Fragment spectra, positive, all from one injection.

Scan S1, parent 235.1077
70.0657 , 87
81.0703 , 83
84.0813 , 365 C5H10N+ (C7H5NO3 lost)
95.0858 , 120
120.0807 , 115
145.0761 , 118
146.0965 , 125
147.0915 , 1245 C9H11N2+ (C3H4O3 lost)
161.1071 , 496 C10H13N2+ (C2H2O3 lost)
173.0712 , 211
189.1023 , 1295 C11H13N2O+ (CH2O2 lost)
190.1053 , 149
191.0814 , 5932 C10H11N2O2+ (C2H4O lost)
192.0850 , 223
207.1123 , 113
217.0971 , 7641 C12H13N2O2+ (H2O lost)
218.1005 , 359
235.1074 , 9999 precursor
Interpretation: [M+H]+ of C12H14N2O3; best candidate, uncertain: 4-(2-hydroxyethyl)-6,7-dimethyl-1H-quinoxaline-2,3-dione, Cc1cc2[nH]c(=O)c(=O)n(CCO)c2cc1C. RT 2.9 min.
Possible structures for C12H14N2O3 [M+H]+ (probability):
- 0.56 4-(2-hydroxyethyl)-6,7-dimethyl-1H-quinoxaline-2,3-dione, Cc1cc2[nH]c(=O)c(=O)n(CCO)c2cc1C
- 0.44 not listed

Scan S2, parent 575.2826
70.0658 , 792 C4H8N+
84.0814 , 488 C5H10N+
86.0969 , 2358 C5H12N+
108.0560 , 846 C5H6N3+
110.0717 , 1230 C5H8N3+
116.0707 , 2292 C5H10NO2+
179.0933 , 442 C8H11N4O+
182.0814 , 1061 C9H12NO3+
204.0769 , 1875 C10H10N3O2+
222.0873 , 3296 C10H12N3O3+
229.1548 , 1136 C11H21N2O3+
275.1131 , 918 C12H19O7+
303.1096 , 432 C14H15N4O4+
319.1398 , 9999
320.1427 , 561
347.1348 , 8564 C16H19N4O5+
348.1391 , 680
460.2180 , 2418 C22H30N5O6+ (C5H9NO2 lost)
Interpretation: Ion formula probably C27H39N6O8+. This spectrum alone may not be enough to confirm it. RT 3.0 min.
Possible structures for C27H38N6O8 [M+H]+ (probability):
- 0.10 O=C1CCC(C(=O)NCC(=O)N2CCCC2C(=O)N2CCCC2C(=O)N2CCCC2C(=O)N2CCCC2C(=O)O)N1 (in silico)
- 0.90 not listed

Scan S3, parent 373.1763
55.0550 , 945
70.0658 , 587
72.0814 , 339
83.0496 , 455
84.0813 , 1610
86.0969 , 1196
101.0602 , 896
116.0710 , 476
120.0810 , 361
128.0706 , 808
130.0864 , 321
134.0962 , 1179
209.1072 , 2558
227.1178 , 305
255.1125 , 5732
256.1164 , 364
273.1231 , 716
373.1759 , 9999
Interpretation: Fragments with one fitting formula: 134.0962 C9H12N+, 130.0864 C6H12NO2+, 128.0706 C6H10NO2+, 120.0810 C8H10N+, 116.0710 C5H10NO2+, 101.0602 C5H9O2+, 86.0969 C5H12N+, 84.0813 C5H10N+, 83.0496 C5H7O+, 72.0814 C4H10N+, 70.0658 C4H8N+, 55.0550 C4H7+. Tentative formulas, best first: C20H25N2O5+ (94% of fragment height). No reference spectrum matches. RT 2.8 min.

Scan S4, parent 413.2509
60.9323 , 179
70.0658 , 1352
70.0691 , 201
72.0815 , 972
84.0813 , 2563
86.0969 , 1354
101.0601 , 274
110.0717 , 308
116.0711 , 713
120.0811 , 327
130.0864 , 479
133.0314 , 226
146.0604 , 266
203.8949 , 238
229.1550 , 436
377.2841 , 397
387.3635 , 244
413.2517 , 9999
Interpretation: Fragments with one fitting formula: 130.0864 C6H12NO2+, 120.0811 C8H10N+, 116.0711 C5H10NO2+, 110.0717 C5H8N3+, 101.0601 C5H9O2+, 86.0969 C5H12N+, 84.0813 C5H10N+, 72.0815 C4H10N+, 70.0658 C4H8N+. Tentative formulas, best first: C18H33N6O5+ (76% of fragment height). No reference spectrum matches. RT 2.9 min.

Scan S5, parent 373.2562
55.0550 , 325 C4H7+
70.0658 , 1219 C4H8N+
72.0814 , 447 C4H10N+
84.0813 , 1315 C5H10N+
86.0971 , 793 C5H12N+
89.0421 , 232
110.0714 , 280 C5H8N3+
116.0708 , 669 C5H10NO2+
126.0552 , 227 C6H8NO2+
129.1026 , 272 C6H13N2O+
130.0867 , 271 C6H12NO2+
133.0317 , 1122
142.0865 , 329 C7H12NO2+
160.0966 , 310 C7H14NO3+
214.1071 , 4162 C10H16NO4+ (C6H17N5 lost)
241.1006 , 392
337.1196 , 256
373.2557 , 9999 precursor
Interpretation: Ion formula probably C16H33N6O4+. This spectrum alone may not be enough to confirm it. RT 3.0 min.
Possible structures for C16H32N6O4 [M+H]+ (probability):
- 0.27 Arg-Val-Val, CC(C)C(NC(=O)C(NC(=O)C(N)CCCN=C(N)N)C(C)C)C(=O)O
- 0.73 not listed

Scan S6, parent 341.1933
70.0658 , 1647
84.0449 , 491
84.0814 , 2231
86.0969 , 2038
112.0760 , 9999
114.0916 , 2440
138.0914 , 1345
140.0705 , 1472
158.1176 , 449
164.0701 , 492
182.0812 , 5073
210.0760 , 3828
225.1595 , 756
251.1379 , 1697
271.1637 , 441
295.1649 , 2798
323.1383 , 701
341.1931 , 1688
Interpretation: Fragments with one fitting formula: 138.0914 C8H12NO+, 114.0916 C6H12NO+, 112.0760 C6H10NO+, 86.0969 C5H12N+, 84.0814 C5H10N+, 70.0658 C4H8N+. No formula scored well. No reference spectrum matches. RT 2.9 min.

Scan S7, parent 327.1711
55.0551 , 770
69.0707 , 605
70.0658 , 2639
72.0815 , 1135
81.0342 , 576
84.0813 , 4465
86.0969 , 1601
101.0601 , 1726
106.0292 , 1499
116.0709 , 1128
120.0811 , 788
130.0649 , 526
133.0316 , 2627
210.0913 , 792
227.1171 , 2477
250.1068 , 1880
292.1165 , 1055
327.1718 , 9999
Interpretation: Fragments with one fitting formula: 130.0649 C9H8N+, 120.0811 C8H10N+, 116.0709 C5H10NO2+, 101.0601 C5H9O2+, 86.0969 C5H12N+, 84.0813 C5H10N+, 81.0342 C5H5O+, 72.0815 C4H10N+, 70.0658 C4H8N+. No formula scored well. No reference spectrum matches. RT 2.8 min.

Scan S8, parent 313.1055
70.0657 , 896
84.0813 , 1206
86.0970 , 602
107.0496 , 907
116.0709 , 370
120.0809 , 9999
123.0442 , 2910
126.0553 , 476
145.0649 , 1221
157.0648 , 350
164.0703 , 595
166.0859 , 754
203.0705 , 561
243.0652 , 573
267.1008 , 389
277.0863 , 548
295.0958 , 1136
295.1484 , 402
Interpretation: Neutral losses: H2O to 295.0958. Fragments with one fitting formula: 123.0442 C7H7O2+, 120.0809 C8H10N+, 107.0496 C7H7O+, 86.0970 C5H12N+, 84.0813 C5H10N+, 70.0657 C4H8N+. Tentative formulas, best first: C10H21N2O7S+ (87% of fragment height). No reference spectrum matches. RT 2.9 min.

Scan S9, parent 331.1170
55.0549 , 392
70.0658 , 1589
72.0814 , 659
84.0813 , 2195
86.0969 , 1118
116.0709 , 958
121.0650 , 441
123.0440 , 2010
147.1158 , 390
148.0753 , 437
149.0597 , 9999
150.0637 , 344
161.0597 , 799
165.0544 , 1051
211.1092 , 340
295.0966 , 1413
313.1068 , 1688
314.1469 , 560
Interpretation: Neutral losses: H2O to 313.1068, 2 H2O to 295.0966. Fragments with one fitting formula: 123.0440 C7H7O2+, 116.0709 C5H10NO2+, 86.0969 C5H12N+, 84.0813 C5H10N+, 72.0814 C4H10N+, 70.0658 C4H8N+. No formula scored well. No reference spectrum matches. RT 3.0 min.

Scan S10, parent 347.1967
70.0658 , 903 C4H8N+
72.0813 , 251 C4H10N+
84.0450 , 194 C4H6NO+
84.0813 , 1813 C5H10N+
86.0969 , 791 C5H12N+
101.0601 , 208 C5H9O2+
116.0708 , 528 C5H10NO2+
120.0806 , 297 C8H10N+
121.0648 , 384 C8H9O+
123.0796 , 323
130.0651 , 223 C9H8N+
130.0869 , 303 C6H12NO2+
147.0916 , 307 C9H11N2+
184.0426 , 258
247.1437 , 1487 C14H19N2O2+ (C5H8O2 lost)
265.0860 , 195
311.0913 , 349
347.1962 , 9999 precursor
Interpretation: Ion formula probably C19H27N2O4+. This ion alone may not settle the call. RT 2.8 min.

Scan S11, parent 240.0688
83.0133 , 1351 C4H3O2+ (C7H11NOS lost)
94.0656 , 536 C6H8N+ (C5H6O3S lost)
101.0060 , 254
103.0216 , 351
110.0603 , 714 C6H8NO+ (C5H6O2S lost)
118.0654 , 493 C8H8N+ (C3H6O3S lost)
120.0809 , 4428 C8H10N+ (C3H4O3S lost)
131.0162 , 2917 C5H7O2S+ (C6H7NO lost)
134.0963 , 458 C9H12N+ (C2H2O3S lost)
146.0599 , 263
164.0705 , 9999 C9H10NO2+ (C2H4OS lost)
165.0742 , 346
166.0684 , 940 C9H12NS+ (C2H2O3 lost)
178.0864 , 623 C10H12NO2+ (CH2OS lost)
192.0654 , 1174 C10H10NO3+ (CH4S lost)
194.1177 , 242
212.0739 , 2646 C10H14NO2S+ (CO lost)
240.0687 , 2380 precursor
Interpretation: Ion formula probably C11H14NO3S+. RT 3.0 min.
Possible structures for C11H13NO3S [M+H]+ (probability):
- 0.10 CSCCC1C(=O)OCc2ccc(C=O)n21
- 0.90 not listed

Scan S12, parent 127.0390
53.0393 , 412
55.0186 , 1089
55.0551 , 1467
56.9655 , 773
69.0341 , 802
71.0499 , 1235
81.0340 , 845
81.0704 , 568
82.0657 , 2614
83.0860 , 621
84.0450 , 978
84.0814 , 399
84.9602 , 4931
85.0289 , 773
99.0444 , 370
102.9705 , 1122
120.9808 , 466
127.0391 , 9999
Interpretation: Ion formula C6H7O3+; adduct and structure open. This scan alone may not settle the call. RT 2.9 min.

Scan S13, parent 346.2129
70.0658 , 1485 C4H8N+
72.0816 , 573 C4H10N+
84.0813 , 3171 C5H10N+
86.0970 , 1661 C5H12N+
98.0612 , 510 C5H8NO+
116.0710 , 865 C5H10NO2+
121.0652 , 915 C8H9O+
130.0866 , 573 C6H12NO2+
132.1018 , 1280 C6H14NO2+
157.0607 , 473 C6H9N2O3+ (C13H19N lost)
201.1384 , 1575 C13H17N2+ (C6H11NO3 lost)
202.1463 , 464 C13H18N2+•
216.1755 , 938 C15H22N+ (C4H6N2O3 lost)
225.1237 , 368 C11H17N2O3+ (C8H11N lost)
247.1439 , 1395 C14H19N2O2+ (C5H9NO lost)
257.1484 , 592
258.1551 , 388
346.2138 , 9999 precursor
Interpretation: Ion formula probably C19H28N3O3+. This ion alone may not settle the call. RT 2.9 min.

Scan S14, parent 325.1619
70.0669 , 119
84.0828 , 325
86.0983 , 156
126.0927 , 148
176.0701 , 141
207.0925 , 188
225.1030 , 115
244.0428 , 424
263.1616 , 9999 C14H24NaO3+ (CH2O3 lost)
264.1648 , 696
279.1700 , 122
307.1512 , 2839 C15H24NaO5+ (H2O lost)
308.1542 , 229
325.1605 , 3127 precursor
Interpretation: Ion formula probably C15H26NaO6+. This ion alone may not settle the call. RT 2.9 min.

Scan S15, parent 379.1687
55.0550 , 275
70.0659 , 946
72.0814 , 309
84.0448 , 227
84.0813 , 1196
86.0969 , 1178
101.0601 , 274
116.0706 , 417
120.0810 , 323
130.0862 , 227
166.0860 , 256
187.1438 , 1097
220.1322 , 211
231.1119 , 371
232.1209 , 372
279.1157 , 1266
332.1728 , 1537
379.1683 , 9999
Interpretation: Fragments with one fitting formula: 130.0862 C6H12NO2+, 120.0810 C8H10N+, 116.0706 C5H10NO2+, 101.0601 C5H9O2+, 86.0969 C5H12N+, 84.0813 C5H10N+, 84.0448 C4H6NO+, 72.0814 C4H10N+, 70.0659 C4H8N+, 55.0550 C4H7+. Tentative formulas, best first: C19H27N2O4S+ (89% of fragment height). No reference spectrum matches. RT 2.9 min.

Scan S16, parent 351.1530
55.0549 , 188
70.0657 , 674 C4H8N+
72.0813 , 279
81.0704 , 186
82.0657 , 194
84.0813 , 1432 C5H10N+
86.0966 , 880 C5H12N+
116.0708 , 397
120.0806 , 296
130.0863 , 400 C6H12NO2+
134.0970 , 232
157.1332 , 472 C8H17N2O+ (C7H7NaO5 lost)
192.0647 , 280
192.1016 , 209
194.0423 , 968 C7H9NNaO4+ (C8H15NO2 lost)
238.0683 , 9999 C9H13NNaO5+ (C6H11NO lost)
239.0718 , 517
351.1519 , 6450 precursor
Interpretation: Likely formula C15H24N2O6 ([M+Na]+, ion C15H24N2NaO6+). Likely class: Carboxylic acids and derivatives. This ion alone may not settle the call. RT 2.9 min.

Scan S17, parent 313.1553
70.0659 , 426 C4H8N+
84.0812 , 763 C5H10N+
86.0970 , 317
107.0495 , 936 C7H7O+
120.0809 , 9999 C8H10N+ (C10H11NO3 lost)
121.0845 , 335
123.0441 , 2103 C7H7O2+ (C11H14N2O lost)
145.0646 , 810 C10H9O+ (C8H12N2O2 lost)
164.0705 , 408 C9H10NO2+ (C9H11NO lost)
166.0864 , 626 C9H12NO2+ (C9H9NO lost)
168.0656 , 303
173.0601 , 288
203.0692 , 607
243.0647 , 498
267.1006 , 523
277.0854 , 391
295.0972 , 826
313.1567 , 1003 precursor
Interpretation: Likely Phe-Phe, NC(Cc1ccccc1)C(=O)NC(Cc1ccccc1)C(=O)O or a close isomer (C18H20N2O3, [M+H]+). Likely class: Carboxylic acids and derivatives. RT 2.9 min.
Possible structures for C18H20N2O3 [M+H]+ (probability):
- 0.85 Phe-Phe, NC(Cc1ccccc1)C(=O)NC(Cc1ccccc1)C(=O)O
- 0.15 not listed

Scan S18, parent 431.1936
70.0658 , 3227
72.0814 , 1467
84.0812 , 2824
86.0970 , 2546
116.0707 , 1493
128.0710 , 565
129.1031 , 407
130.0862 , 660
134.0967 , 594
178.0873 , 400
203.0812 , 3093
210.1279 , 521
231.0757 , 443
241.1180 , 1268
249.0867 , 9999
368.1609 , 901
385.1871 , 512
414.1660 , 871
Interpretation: Fragments with one fitting formula: 134.0967 C9H12N+, 130.0862 C6H12NO2+, 128.0710 C6H10NO2+, 116.0707 C5H10NO2+, 86.0970 C5H12N+, 84.0812 C5H10N+, 72.0814 C4H10N+, 70.0658 C4H8N+. Tentative formulas, best first: C21H27N4O6+ (97% of fragment height). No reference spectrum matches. RT 2.8 min.

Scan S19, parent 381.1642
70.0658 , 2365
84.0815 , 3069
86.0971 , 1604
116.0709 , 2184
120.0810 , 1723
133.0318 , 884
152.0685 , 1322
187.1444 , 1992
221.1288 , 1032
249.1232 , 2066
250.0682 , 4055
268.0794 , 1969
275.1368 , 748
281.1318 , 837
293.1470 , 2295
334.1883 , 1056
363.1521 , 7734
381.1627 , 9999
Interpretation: Neutral losses: C5H8O4 to 249.1232. Fragments with one fitting formula: 120.0810 C8H10N+, 116.0709 C5H10NO2+, 86.0971 C5H12N+, 84.0815 C5H10N+, 70.0658 C4H8N+. No formula scored well. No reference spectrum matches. RT 3.0 min.

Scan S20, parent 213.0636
69.0701 , 313
70.0658 , 5268 C4H8N+ (C6H2NNaO2 lost)
72.0814 , 525
84.0814 , 1196
86.0970 , 1590
88.0762 , 319
101.0605 , 218
110.0486 , 213
110.0715 , 346
116.0710 , 1567
120.0808 , 433 C8H10N+ (C2NNaO2 lost)
133.0320 , 520
136.0753 , 337 C8H10NO+ (C2NNaO lost)
138.0549 , 564 C7H8NO2+ (C3H2NNa lost)
164.0706 , 307 C9H10NO2+ (CNNa lost)
169.1003 , 204
213.0634 , 9999 precursor
Interpretation: Ion formula probably C10H10N2NaO2+. This ion alone may not settle the call. RT 2.8 min.

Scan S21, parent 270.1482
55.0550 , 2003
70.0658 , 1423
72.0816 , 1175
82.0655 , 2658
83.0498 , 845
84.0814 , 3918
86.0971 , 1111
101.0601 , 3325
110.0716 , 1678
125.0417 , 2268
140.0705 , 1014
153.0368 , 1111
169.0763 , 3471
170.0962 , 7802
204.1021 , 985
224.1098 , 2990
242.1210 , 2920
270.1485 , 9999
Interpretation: Fragments with one fitting formula: 170.0962 C12H12N+, 110.0716 C5H8N3+, 101.0601 C5H9O2+, 86.0971 C5H12N+, 84.0814 C5H10N+, 83.0498 C5H7O+, 82.0655 C5H8N+, 72.0816 C4H10N+, 70.0658 C4H8N+, 55.0550 C4H7+. No formula scored well. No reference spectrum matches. RT 2.8 min.

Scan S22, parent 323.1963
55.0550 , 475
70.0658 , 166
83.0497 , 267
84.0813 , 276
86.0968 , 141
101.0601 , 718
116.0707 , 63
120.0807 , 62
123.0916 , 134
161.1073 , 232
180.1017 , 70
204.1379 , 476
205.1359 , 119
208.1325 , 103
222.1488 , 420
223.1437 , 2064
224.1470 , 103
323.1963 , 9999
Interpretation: Tentative formulas, best first: C17H27N2O4+ (90% of fragment height). If C17H27N2O4+: fragments: 223.1437 C12H19N2O2+, 222.1488 C13H20NO2+, 204.1379 C13H18NO+, 161.1073 C10H13N2+, 123.0916 C7H11N2+, 101.0601 C5H9O2+, 86.0968 C5H12N+, 84.0813 C5H10N+, 83.0497 C5H7O+, 70.0658 C4H8N+, 55.0550 C4H7+. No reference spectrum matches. RT 2.8 min.

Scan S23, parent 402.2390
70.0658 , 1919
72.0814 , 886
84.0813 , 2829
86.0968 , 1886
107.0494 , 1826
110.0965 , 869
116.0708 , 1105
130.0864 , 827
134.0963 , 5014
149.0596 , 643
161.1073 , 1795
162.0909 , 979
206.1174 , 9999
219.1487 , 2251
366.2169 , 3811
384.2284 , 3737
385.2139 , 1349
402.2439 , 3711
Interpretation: Neutral losses: NH3 to 385.2139, H2O to 384.2284. Tentative formulas, best first: C22H32N3O4+ (94% of fragment height). If right, neutral C22H31N3O4, [M+H]+. If C22H32N3O4+: assigned ions: 385.2139 C22H29N2O4+, 384.2284 C22H30N3O3+, 366.2169 C22H28N3O2+, 219.1487 C13H19N2O+, 206.1174 C12H16NO2+, 162.0909 C10H12NO+, 161.1073 C10H13N2+, 149.0596 C9H9O2+, 134.0963 C9H12N+, 130.0864 C6H12NO2+, 116.0708 C5H10NO2+, 110.0965 C7H12N+, 107.0494 C7H7O+, 86.0968 C5H12N+, 84.0813 C5H10N+, 72.0814 C4H10N+, 70.0658 C4H8N+. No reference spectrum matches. RT 2.9 min.

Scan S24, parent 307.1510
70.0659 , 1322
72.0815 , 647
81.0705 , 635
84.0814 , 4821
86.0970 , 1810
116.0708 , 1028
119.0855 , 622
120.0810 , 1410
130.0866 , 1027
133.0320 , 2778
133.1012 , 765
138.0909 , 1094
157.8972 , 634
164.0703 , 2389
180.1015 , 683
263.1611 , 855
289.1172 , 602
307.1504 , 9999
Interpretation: Neutral losses: CO2 to 263.1611. Fragments with one fitting formula: 133.1012 C10H13+, 130.0866 C6H12NO2+, 119.0855 C9H11+, 116.0708 C5H10NO2+, 86.0970 C5H12N+, 84.0814 C5H10N+, 81.0705 C6H9+, 72.0815 C4H10N+, 70.0659 C4H8N+. No formula scored well. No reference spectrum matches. RT 3.0 min.

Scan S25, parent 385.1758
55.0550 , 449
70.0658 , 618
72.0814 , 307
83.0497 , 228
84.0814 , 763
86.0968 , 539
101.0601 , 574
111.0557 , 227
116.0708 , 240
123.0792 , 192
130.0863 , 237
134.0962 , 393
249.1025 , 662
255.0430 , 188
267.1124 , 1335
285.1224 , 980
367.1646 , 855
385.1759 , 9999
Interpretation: Fragments with one fitting formula: 134.0962 C9H12N+, 130.0863 C6H12NO2+, 116.0708 C5H10NO2+, 111.0557 C5H7N2O+, 101.0601 C5H9O2+, 86.0968 C5H12N+, 84.0814 C5H10N+, 83.0497 C5H7O+, 72.0814 C4H10N+, 70.0658 C4H8N+, 55.0550 C4H7+. No formula scored well. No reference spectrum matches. RT 2.9 min.

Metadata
Source: Rattus norvegicus
Mass spectrometer: Q Exactive
Study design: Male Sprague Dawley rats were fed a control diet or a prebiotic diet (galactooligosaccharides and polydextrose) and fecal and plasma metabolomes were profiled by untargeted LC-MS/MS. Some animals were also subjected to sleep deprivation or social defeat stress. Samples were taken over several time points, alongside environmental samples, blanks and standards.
Strain: Sprague Dawley
Material: feces
Time: time point 1
Extract: methanol-water methanol-water (1:1)
Treatment: control diet
Latitude and longitude as deposited: 42.06 N, 87.67 W
Method: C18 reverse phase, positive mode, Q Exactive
Study: ONR Primary - Stool and Plasma
